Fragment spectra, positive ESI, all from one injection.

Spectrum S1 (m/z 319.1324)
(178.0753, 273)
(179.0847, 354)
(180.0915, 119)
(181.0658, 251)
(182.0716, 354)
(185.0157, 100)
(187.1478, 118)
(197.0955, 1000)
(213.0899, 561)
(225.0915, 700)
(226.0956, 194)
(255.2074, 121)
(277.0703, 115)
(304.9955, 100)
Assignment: Tentative composition C21H19O3+. Confidence 0.82. RT 317 s.
Candidates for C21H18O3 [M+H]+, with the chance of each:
- (2-hydroxy-1,2-diphenylethyl) benzoate, O=C(OC(c1ccccc1)C(O)c1ccccc1)c1ccccc1 (0.09)
- 4-[(4-hydroxyphenyl)-(4-methylphenyl)methyl]benzoic acid, Cc1ccc(C(c2ccc(O)cc2)c2ccc(C(=O)O)cc2)cc1 (0.07)
- 1-[4-[bis(4-hydroxyphenyl)methyl]phenyl]ethanone, CC(=O)c1ccc(C(c2ccc(O)cc2)c2ccc(O)cc2)cc1 (0.07)
- not listed (0.77)
Peak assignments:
- 179.0847: C14H11+
- 182.0716: C13H10O+•
- 197.0955: C14H13O+
- 213.0899: C14H13O2+
- 225.0915: C15H13O2+

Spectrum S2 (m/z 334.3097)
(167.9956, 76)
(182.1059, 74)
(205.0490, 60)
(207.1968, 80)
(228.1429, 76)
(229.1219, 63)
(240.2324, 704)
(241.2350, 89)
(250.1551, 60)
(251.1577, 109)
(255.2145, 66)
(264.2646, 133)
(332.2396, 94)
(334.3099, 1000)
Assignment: Tentative composition C22H40NO+. RT 325 s.

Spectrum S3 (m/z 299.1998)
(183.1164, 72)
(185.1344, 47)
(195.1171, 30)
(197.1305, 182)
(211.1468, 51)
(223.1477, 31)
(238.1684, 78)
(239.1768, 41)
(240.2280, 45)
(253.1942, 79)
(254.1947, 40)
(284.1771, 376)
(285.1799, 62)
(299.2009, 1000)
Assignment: Ion formula C20H27O2+; adduct and structure open. A better scan would help confirm this. RT 329 s.

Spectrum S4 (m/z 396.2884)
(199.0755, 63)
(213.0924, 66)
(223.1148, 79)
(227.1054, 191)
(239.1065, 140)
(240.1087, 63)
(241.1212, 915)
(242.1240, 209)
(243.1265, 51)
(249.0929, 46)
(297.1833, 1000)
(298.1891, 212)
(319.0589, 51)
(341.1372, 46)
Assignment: Ion formula C26H38NO2+; adduct and structure open. A better scan would help confirm this. Confidence 0.92. RT 329 s.
Peak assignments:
- 199.0755: C13H11O2+
- 227.1054: C15H15O2+
- 239.1065: C16H15O2+
- 241.1212: C16H17O2+
- 297.1833: C20H25O2+

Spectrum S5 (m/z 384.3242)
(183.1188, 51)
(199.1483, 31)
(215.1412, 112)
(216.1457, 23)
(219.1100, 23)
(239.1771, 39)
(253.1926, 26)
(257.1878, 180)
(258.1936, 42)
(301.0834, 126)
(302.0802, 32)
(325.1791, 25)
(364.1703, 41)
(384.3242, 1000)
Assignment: Tentative composition C26H42NO+. A better scan would help confirm this. RT 335 s.

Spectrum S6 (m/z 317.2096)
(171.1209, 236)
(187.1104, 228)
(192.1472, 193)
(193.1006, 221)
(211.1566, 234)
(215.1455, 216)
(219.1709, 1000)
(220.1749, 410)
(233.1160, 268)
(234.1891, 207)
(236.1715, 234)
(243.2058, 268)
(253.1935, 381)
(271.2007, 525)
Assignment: Tentative composition C20H29O3+. A better scan would help confirm this. Much of the strong signal is not assigned to this ion. RT 338 s.

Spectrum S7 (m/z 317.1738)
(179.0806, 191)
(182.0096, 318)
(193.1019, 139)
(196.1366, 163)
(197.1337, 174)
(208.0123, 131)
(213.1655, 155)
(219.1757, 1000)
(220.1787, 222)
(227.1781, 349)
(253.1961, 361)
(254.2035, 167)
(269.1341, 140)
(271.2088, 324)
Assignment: Tentative composition C17H26NaO4+. A better scan would help confirm this. Much of the strong signal is not assigned to this ion. RT 339 s.

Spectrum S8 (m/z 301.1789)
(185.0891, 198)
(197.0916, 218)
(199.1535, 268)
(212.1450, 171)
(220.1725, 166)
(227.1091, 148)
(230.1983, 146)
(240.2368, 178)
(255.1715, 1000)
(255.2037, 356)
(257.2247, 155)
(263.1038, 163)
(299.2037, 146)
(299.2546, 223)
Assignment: Ion formula C19H25O3+; adduct and structure open. A better scan would help confirm this. Much of the strong signal is not assigned to this ion. RT 340 s.

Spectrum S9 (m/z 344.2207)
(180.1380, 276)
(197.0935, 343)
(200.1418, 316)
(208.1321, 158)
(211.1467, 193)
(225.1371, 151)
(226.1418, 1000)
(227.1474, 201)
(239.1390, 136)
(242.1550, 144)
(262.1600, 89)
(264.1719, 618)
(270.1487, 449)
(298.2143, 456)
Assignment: Tentative composition C21H30NO3+. A better scan would help confirm this. RT 341 s.

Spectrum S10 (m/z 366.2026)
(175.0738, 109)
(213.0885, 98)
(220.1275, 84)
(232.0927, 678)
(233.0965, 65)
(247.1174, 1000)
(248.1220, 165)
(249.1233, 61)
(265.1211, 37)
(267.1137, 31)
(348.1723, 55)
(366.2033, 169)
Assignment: Tentative composition C21H29NNaO3+. This ion alone may not settle the call. Confidence 0.83. RT 341 s.
Peak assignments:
- 213.0885: C12H14NaO2+
- 247.1174: C12H18NNaO3+•

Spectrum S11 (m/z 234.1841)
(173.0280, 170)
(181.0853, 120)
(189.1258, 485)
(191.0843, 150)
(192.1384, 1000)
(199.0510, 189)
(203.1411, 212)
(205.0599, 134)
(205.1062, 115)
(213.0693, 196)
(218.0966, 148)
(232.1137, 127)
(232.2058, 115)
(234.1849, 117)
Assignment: Tentative composition C15H24NO+. A better scan would help confirm this. RT 344 s.

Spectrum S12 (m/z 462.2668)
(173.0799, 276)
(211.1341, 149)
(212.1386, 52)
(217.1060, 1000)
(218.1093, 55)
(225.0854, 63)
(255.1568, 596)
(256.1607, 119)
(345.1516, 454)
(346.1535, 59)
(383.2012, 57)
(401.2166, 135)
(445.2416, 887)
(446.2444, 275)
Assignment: Losses from the precursor: NH3 to 445.2416. Formula: undetermined. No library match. RT 348 s.

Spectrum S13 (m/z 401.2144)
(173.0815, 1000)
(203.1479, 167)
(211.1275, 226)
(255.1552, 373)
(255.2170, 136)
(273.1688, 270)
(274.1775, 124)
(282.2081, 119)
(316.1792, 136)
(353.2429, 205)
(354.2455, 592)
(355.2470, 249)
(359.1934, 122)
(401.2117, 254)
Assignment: Tentative composition C20H33O8+. A better scan would help confirm this. Much of the strong signal is not assigned to this ion. RT 352 s.

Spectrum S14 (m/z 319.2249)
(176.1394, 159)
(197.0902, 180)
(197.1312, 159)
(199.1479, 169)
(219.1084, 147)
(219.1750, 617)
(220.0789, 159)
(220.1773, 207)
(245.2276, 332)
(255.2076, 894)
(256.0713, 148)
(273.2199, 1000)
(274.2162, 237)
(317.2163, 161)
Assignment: Ion formula C20H31O3+; adduct and structure open. A better scan would help confirm this. Much of the strong signal is not assigned to this ion. RT 352 s.

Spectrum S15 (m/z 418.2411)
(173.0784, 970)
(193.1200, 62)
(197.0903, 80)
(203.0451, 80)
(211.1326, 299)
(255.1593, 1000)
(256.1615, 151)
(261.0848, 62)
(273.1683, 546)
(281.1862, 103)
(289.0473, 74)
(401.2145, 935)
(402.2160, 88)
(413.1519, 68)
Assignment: Tentative composition C20H36NO8+. A better scan would help confirm this. RT 353 s.

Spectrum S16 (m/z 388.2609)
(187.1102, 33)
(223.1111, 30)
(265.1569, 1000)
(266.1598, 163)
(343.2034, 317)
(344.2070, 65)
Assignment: Tentative composition C25H35NNaO+. This ion alone may not settle the call. Confidence 0.75. RT 354 s.
Peak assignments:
- 265.1569: C17H22NaO+
- 343.2034: C23H28NaO+

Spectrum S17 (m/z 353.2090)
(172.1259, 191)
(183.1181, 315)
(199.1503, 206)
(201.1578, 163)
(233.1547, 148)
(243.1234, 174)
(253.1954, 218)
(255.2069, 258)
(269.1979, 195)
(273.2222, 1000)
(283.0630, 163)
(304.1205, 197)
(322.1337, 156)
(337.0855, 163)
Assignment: Tentative composition C21H30NaO3+. This ion alone may not settle the call. Much of the strong signal is not assigned to this ion. RT 358 s.

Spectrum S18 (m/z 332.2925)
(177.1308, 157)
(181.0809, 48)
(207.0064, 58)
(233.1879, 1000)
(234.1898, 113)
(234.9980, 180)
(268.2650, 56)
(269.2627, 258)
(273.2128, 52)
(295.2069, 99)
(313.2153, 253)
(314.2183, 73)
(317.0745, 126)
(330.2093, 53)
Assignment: Tentative composition C22H38NO+. A better scan would help confirm this. Much of the strong signal is not assigned to this ion. RT 360 s.

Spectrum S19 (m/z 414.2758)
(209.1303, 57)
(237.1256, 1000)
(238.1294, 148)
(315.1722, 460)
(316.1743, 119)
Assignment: Formula candidates: C22H41NO4P+, score 0.17. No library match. RT 363 s.

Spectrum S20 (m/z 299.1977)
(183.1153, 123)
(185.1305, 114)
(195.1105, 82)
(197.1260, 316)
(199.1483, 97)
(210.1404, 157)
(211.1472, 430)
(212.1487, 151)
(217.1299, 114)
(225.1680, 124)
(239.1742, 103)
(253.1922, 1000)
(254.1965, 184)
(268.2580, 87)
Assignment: Tentative composition C18H28NaO2+. Confidence 0.78. RT 371 s.
Peak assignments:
- 199.1483: C15H19+
- 211.1472: C16H19+

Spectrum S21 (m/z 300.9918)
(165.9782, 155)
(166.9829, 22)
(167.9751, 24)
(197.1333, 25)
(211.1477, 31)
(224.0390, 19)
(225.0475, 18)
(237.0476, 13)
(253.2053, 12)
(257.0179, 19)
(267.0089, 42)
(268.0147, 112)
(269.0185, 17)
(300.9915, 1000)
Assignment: Ion formula C14H9N2S3+; adduct and structure open. A better scan would help confirm this. RT 415 s.

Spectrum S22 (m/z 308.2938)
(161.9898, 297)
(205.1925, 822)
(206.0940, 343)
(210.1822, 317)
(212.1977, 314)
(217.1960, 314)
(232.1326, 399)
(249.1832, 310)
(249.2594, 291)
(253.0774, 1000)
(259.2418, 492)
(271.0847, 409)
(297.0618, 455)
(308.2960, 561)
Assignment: Tentative composition C20H38NO+. A better scan would help confirm this. Much of the strong signal is not assigned to this ion. RT 421 s.

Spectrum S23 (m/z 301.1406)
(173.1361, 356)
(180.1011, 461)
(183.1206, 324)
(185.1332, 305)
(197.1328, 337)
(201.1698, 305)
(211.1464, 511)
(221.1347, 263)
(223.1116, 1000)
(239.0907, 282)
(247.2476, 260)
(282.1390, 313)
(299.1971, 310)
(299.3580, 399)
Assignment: Tentative composition C16H22NaO4+. RT 421 s.

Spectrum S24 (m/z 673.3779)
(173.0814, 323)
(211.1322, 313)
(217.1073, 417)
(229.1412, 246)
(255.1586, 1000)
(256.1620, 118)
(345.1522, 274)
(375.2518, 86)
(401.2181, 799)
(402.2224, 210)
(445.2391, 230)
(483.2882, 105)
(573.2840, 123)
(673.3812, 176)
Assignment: Tentative composition C34H57O13+. This ion alone may not settle the call. Confidence 0.67. RT 428 s.
Peak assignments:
- 173.0814: C8H13O4+
- 211.1322: C12H19O3+
- 217.1073: C10H17O5+
- 255.1586: C14H23O4+
- 375.2518: C23H35O4+
- 401.2181: C20H33O8+
- 673.3812: C34H57O13+ precursor

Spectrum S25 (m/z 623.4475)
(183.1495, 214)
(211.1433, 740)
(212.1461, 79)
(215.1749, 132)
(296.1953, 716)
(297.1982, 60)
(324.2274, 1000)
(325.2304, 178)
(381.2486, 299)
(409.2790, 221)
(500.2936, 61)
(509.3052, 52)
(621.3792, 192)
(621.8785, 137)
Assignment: C32H59N6O6+; most likely C32H58N6O6 as [M+H]+. No structure assigned. Class: Polypeptides. Confidence 0.79. RT 430 s.
Candidates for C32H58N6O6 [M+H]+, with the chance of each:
- CCC(C)C(NC(=O)C1CCCN1)C(=O)NC(CC(C)C)C(=O)NC(C)(C)C(=O)N1CCCC1C(=O)NC(CO)CC(C)C (0.15)
- CC(C)CC(CO)NC(=O)C1CCCN1C(=O)C(C)(C)NC(=O)C(CC(C)C)NC(=O)C1CCCN1C(=O)C(N)CC(C)C (in silico) (0.03)
- not listed (0.82)
Peak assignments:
- 183.1495: C10H19N2O+
- 211.1433: C11H19N2O2+
- 215.1749: C11H23N2O2+
- 324.2274: C17H30N3O3+
- 381.2486: C19H33N4O4+
- 409.2790: C21H37N4O4+

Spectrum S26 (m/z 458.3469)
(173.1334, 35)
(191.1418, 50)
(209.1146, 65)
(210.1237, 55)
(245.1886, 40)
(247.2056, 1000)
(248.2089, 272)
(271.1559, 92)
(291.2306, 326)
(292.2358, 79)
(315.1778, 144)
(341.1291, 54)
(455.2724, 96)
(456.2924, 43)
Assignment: Tentative composition C25H48NO6+. A better scan would help confirm this. Confidence 0.72. RT 433 s.
Candidates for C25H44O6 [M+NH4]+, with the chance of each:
- CCCCCCCCCc1ccc(OCCOCCOCCOCCOCCO)cc1 (0.24)
- CCCCCCCCCc1ccccc1OCCOCCOCCOCCOCCO (0.08)
- not listed (0.68)
Peak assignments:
- 247.2056: C17H27O+

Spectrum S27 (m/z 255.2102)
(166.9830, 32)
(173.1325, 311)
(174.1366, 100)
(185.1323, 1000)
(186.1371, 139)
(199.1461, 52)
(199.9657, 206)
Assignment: Tentative composition C19H27+. May be an in-source fragment. Confidence 0.89. RT 433 s.
Peak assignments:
- 173.1325: C13H17+
- 185.1323: C14H17+

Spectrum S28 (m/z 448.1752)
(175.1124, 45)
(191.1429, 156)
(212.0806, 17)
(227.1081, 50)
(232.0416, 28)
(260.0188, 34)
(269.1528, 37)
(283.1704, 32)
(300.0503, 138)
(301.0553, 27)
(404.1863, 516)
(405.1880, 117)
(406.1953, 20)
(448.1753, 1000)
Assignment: Tentative composition C24H27NNaO6+. A better scan would help confirm this. RT 434 s.

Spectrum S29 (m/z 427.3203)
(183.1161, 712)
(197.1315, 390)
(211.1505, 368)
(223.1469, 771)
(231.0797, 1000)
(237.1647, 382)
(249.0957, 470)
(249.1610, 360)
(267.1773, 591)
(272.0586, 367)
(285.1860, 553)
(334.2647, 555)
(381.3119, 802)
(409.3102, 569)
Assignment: Ion formula C28H43O3+; adduct and structure open. RT 436 s.

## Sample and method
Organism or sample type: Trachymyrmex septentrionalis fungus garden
MS platform: maXis
Study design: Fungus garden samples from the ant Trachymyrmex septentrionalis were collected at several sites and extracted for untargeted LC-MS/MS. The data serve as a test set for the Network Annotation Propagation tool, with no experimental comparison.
Method: C18 reversed phase, ESI, maXis Q-TOF
Extract: dichloromethane/methanol
Material: fungus garden
Dataset: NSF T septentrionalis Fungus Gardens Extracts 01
